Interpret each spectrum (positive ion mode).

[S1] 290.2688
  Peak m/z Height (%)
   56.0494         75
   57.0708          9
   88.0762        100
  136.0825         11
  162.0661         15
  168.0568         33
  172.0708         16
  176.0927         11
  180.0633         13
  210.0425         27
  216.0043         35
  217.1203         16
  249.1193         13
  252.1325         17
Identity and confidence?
The ion is C16H36NO3+. Some main peaks are unassigned, so the spectrum may be mixed. RT 7.9 min.

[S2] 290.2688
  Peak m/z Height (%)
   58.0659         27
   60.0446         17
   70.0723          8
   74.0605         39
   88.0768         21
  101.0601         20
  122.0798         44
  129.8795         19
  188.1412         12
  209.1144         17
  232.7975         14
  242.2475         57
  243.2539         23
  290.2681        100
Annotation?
C16H36NO3+; most likely C16H35NO3 as [M+H]+. No structure assigned. (p = 0.79). RT 7.6 min.
Assigned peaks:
  m/z 290.2681 C16H36NO3+ precursor
  m/z 242.2475 C15H32NO+
  m/z 101.0601 C5H9O2+
  m/z 74.0605 C3H8NO+
  m/z 60.0446 C2H6NO+
  m/z 58.0659 C3H8N+

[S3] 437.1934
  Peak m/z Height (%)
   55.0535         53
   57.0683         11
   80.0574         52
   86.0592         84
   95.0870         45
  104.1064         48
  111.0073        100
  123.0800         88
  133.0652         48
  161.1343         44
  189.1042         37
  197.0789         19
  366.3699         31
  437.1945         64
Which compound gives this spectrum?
Ion formula probably C24H30NaO6+. This scan alone may not settle the call. RT 7.8 min.

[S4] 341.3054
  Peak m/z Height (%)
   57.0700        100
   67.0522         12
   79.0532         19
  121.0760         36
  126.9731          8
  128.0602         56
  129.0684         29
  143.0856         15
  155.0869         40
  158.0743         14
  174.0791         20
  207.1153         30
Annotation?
The ion is C21H41O3+. This scan alone may not settle the call. RT 7.5 min.

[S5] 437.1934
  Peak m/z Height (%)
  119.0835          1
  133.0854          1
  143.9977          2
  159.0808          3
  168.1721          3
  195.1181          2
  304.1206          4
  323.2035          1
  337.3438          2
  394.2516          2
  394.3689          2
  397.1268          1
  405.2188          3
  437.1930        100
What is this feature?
Ion formula probably C24H30NaO6+. This scan alone may not settle the call. RT 7.8 min.

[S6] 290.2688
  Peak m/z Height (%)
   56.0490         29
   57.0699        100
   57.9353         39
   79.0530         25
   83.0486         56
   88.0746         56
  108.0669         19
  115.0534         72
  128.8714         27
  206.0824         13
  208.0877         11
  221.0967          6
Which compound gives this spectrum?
The ion is C16H36NO3+. (p = 0.94). RT 7.6 min.
Assigned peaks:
  m/z 88.0746 C4H10NO+
  m/z 83.0486 C5H7O+
  m/z 57.0699 C4H9+
  m/z 56.0490 C3H6N+
Ranked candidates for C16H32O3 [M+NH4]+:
  hydroxyhexadecanoate, CCCCCCCCCCCCCCC(O)C(=O)O 0.30
  something else 0.70

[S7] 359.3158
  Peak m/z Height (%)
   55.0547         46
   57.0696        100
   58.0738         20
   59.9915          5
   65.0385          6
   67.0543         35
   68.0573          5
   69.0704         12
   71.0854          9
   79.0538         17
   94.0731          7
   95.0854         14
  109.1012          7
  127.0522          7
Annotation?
A weak lead: MG 18:0, C21H42O4, [M+H]+. (p = 0.58). RT 7.7 min.
Assigned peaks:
  m/z 109.1012 C8H13+
  m/z 95.0854 C7H11+
  m/z 79.0538 C6H7+
  m/z 71.0854 C5H11+
  m/z 69.0704 C5H9+
  m/z 67.0543 C5H7+
  m/z 65.0385 C5H5+
  m/z 57.0696 C4H9+
  m/z 55.0547 C4H7+

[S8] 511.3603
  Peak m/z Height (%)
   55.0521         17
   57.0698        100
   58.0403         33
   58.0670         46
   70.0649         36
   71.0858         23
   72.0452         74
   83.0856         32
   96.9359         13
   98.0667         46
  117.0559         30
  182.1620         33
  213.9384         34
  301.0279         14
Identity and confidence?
Small ions: 83.0856 C6H11+, 71.0858 C5H11+, 70.0649 C4H8N+, 57.0698 C4H9+. No formula scored well. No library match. RT 7.9 min.

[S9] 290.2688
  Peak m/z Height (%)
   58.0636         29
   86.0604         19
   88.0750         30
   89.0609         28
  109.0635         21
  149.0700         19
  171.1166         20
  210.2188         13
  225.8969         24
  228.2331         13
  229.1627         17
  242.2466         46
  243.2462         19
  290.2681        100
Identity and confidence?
Ion formula probably C16H36NO3+. RT 7.5 min.

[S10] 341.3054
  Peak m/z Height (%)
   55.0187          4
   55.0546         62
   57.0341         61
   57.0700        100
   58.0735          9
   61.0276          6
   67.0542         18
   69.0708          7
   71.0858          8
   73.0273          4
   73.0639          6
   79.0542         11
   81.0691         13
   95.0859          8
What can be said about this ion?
A weak lead: MG 18:0, C21H42O4, [M+H-H2O]+. (p = 0.57). RT 7.7 min.
Assigned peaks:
  m/z 95.0859 C7H11+
  m/z 81.0691 C6H9+
  m/z 79.0542 C6H7+
  m/z 73.0639 C4H9O+
  m/z 73.0273 C3H5O2+
  m/z 71.0858 C5H11+
  m/z 67.0542 C5H7+
  m/z 61.0276 C2H5O2+
  m/z 57.0700 C4H9+
  m/z 57.0341 C3H5O+
  m/z 55.0546 C4H7+
  m/z 55.0187 C3H3O+

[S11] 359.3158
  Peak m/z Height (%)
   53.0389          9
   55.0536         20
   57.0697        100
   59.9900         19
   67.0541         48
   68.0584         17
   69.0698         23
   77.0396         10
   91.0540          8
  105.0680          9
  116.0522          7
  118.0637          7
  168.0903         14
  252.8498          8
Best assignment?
C21H43O4+; most likely C21H42O4 as [M+H]+. No structure assigned. (p = 0.72). RT 7.8 min.
Assigned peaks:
  m/z 91.0540 C7H7+
  m/z 69.0698 C5H9+
  m/z 67.0541 C5H7+
  m/z 57.0697 C4H9+
  m/z 55.0536 C4H7+
  m/z 53.0389 C4H5+

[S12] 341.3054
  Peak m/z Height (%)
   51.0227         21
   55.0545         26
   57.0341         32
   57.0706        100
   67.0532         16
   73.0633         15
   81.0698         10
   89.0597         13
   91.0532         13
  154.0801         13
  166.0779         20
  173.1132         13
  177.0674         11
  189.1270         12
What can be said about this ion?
The ion is C21H41O3+. (p = 0.95). RT 7.7 min.
Assigned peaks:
  m/z 91.0532 C7H7+
  m/z 81.0698 C6H9+
  m/z 67.0532 C5H7+
  m/z 57.0706 C4H9+
  m/z 57.0341 C3H5O+
  m/z 55.0545 C4H7+
  m/z 51.0227 C4H3+

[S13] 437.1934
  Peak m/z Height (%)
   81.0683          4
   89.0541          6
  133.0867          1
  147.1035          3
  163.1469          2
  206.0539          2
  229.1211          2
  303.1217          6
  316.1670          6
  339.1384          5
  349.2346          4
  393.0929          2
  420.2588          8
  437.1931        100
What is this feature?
Ion formula probably C24H30NaO6+. This scan alone may not settle the call. RT 7.5 min.

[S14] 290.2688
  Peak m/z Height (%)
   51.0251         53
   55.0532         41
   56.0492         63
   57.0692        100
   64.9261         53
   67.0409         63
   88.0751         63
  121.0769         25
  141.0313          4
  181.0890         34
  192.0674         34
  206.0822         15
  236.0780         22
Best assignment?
The ion is C16H36NO3+. (p = 0.94). RT 7.5 min.
Assigned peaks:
  m/z 88.0751 C4H10NO+
  m/z 57.0692 C4H9+
  m/z 56.0492 C3H6N+
  m/z 55.0532 C4H7+
Ranked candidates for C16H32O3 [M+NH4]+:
  hydroxyhexadecanoate, CCCCCCCCCCCCCCC(O)C(=O)O 0.25
  something else 0.75

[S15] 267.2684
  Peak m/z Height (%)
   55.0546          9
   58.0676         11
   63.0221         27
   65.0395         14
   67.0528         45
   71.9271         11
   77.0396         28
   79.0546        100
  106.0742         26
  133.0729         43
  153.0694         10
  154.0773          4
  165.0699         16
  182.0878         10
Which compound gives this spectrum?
Ion formula probably C18H35O+. This scan alone may not settle the call. RT 7.7 min.

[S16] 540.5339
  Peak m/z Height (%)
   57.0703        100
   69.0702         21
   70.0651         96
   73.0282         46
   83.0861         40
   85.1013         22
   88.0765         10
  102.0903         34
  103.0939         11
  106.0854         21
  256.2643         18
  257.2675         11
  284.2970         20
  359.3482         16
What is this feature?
Ion formula probably C34H70NO3+. This scan alone may not settle the call. (p = 0.89). RT 7.8 min.
Assigned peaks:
  m/z 106.0854 C4H12NO2+
  m/z 102.0903 C5H12NO+
  m/z 88.0765 C4H10NO+
  m/z 85.1013 C6H13+
  m/z 83.0861 C6H11+
  m/z 73.0282 C3H5O2+
  m/z 70.0651 C4H8N+
  m/z 69.0702 C5H9+
  m/z 57.0703 C4H9+

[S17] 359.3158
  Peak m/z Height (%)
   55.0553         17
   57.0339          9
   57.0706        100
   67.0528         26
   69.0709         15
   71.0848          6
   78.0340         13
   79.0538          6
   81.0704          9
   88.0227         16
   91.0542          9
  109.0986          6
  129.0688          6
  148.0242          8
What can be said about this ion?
C21H43O4+; most likely C21H42O4 as [M+H]+. No structure assigned. This scan alone may not settle the call. (p = 0.78). RT 7.5 min.
Assigned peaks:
  m/z 91.0542 C7H7+
  m/z 81.0704 C6H9+
  m/z 79.0538 C6H7+
  m/z 71.0848 C5H11+
  m/z 57.0706 C4H9+
  m/z 57.0339 C3H5O+

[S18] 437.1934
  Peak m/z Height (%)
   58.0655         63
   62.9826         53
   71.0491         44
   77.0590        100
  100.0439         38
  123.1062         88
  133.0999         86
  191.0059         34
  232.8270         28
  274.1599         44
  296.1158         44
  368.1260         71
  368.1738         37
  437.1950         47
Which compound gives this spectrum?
Ion formula probably C24H30NaO6+. This scan alone may not settle the call. RT 7.6 min.

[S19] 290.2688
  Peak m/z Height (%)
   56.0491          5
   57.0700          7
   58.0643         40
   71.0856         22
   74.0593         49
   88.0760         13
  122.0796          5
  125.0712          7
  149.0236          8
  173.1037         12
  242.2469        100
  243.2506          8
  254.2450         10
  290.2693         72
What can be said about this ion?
[M+H]+ of C16H35NO3; a weak lead is N,N-bis(2-hydroxyethyl)dodecan-1-amine oxide, CCCCCCCCCCCC[N+]([O-])(CCO)CCO or something close to it. (p = 0.51). RT 7.9 min.
Assigned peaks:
  m/z 290.2693 C16H36NO3+ precursor
  m/z 242.2469 C15H32NO+
  m/z 88.0760 C4H10NO+
  m/z 74.0593 C3H8NO+
  m/z 71.0856 C5H11+
  m/z 58.0643 C3H8N+
  m/z 57.0700 C4H9+
  m/z 56.0491 C3H6N+
Ranked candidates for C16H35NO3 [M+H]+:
  N,N-bis(2-hydroxyethyl)dodecan-1-amine oxide, CCCCCCCCCCCC[N+]([O-])(CCO)CCO 0.30
  something else 0.70

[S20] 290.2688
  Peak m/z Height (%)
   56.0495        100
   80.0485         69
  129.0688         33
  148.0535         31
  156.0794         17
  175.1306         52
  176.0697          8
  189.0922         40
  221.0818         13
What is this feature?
The ion is C16H36NO3+. This scan alone may not settle the call. RT 7.6 min.

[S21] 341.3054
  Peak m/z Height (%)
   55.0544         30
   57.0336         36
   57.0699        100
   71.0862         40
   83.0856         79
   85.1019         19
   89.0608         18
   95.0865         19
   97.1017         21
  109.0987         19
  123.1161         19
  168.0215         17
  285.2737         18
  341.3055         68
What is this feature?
Likely the lipid MG 18:0 (C21H42O4, [M+H-H2O]+). (p = 0.75). RT 7.8 min.
Assigned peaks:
  m/z 341.3055 C21H41O3+ precursor
  m/z 123.1161 C9H15+
  m/z 97.1017 C7H13+
  m/z 85.1019 C6H13+
  m/z 83.0856 C6H11+
  m/z 71.0862 C5H11+
  m/z 57.0699 C4H9+
  m/z 57.0336 C3H5O+
  m/z 55.0544 C4H7+

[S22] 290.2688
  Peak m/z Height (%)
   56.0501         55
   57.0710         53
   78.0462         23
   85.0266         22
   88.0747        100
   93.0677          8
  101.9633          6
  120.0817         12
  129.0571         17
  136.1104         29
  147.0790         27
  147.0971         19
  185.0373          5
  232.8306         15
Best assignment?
C16H36NO3+; most likely C16H35NO3 as [M+H]+. No structure assigned. RT 7.6 min.

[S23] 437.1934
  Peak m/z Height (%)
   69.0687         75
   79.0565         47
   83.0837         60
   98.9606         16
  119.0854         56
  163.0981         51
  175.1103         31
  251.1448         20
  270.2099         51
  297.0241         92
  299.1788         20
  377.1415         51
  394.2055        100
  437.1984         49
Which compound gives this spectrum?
Ion formula probably C24H30NaO6+. This scan alone may not settle the call. Some main peaks are unassigned, so the spectrum may be mixed. RT 7.6 min.

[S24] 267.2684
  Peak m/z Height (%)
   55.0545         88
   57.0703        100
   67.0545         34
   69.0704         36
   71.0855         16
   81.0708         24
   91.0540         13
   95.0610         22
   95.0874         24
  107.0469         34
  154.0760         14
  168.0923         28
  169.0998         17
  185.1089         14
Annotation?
The ion is C18H35O+. This scan alone may not settle the call. (p = 0.98). RT 7.7 min.
Assigned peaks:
  m/z 71.0855 C5H11+
  m/z 69.0704 C5H9+
  m/z 67.0545 C5H7+
  m/z 57.0703 C4H9+
  m/z 55.0545 C4H7+
Ranked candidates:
  stearic acid, CCCCCCCCCCCCCCCCCC(=O)O as [M+H-H2O]+ 0.06
  octadecenal, CCCCCCCCC=CCCCCCCCC=O as [M+H]+ 0.04
  something else 0.90

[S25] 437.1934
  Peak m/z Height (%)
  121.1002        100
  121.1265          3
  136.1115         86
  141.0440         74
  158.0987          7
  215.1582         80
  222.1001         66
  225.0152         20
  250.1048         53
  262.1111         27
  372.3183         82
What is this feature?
Ion formula probably C24H30NaO6+. This scan alone may not settle the call. Some main peaks are unassigned, so the spectrum may be mixed. RT 7.6 min.

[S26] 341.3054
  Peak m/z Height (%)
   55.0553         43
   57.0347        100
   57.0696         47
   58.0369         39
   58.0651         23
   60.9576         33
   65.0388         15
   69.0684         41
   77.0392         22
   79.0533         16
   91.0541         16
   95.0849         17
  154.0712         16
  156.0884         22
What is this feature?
The ion is C21H41O3+. This scan alone may not settle the call. RT 7.5 min.

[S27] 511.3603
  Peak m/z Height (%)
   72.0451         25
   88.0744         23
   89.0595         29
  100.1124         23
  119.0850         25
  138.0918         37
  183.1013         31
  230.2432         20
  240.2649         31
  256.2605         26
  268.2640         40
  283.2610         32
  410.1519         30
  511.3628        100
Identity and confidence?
Small ions: 119.0850 C9H11+, 100.1124 C6H14N+, 89.0595 C4H9O2+. No formula scored well. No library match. RT 7.9 min.

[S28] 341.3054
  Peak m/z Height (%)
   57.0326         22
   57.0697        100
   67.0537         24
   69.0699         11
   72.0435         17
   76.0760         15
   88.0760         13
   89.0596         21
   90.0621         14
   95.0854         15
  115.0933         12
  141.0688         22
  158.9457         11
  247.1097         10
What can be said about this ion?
Ion formula probably C21H41O3+. (p = 0.88). RT 7.5 min.
Assigned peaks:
  m/z 95.0854 C7H11+
  m/z 69.0699 C5H9+
  m/z 67.0537 C5H7+
  m/z 57.0697 C4H9+
  m/z 57.0326 C3H5O+

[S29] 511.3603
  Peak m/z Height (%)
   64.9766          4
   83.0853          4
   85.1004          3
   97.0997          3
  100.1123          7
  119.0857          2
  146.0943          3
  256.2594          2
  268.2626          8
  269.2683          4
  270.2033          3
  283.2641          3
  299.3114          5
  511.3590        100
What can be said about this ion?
Ion formula probably C27H52NaO7+. Another ion of the same compound would help confirm this. RT 7.9 min.

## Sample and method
Sample origin: Tunicata
MS platform: 6545 Q-TOF LC/MS
Preparation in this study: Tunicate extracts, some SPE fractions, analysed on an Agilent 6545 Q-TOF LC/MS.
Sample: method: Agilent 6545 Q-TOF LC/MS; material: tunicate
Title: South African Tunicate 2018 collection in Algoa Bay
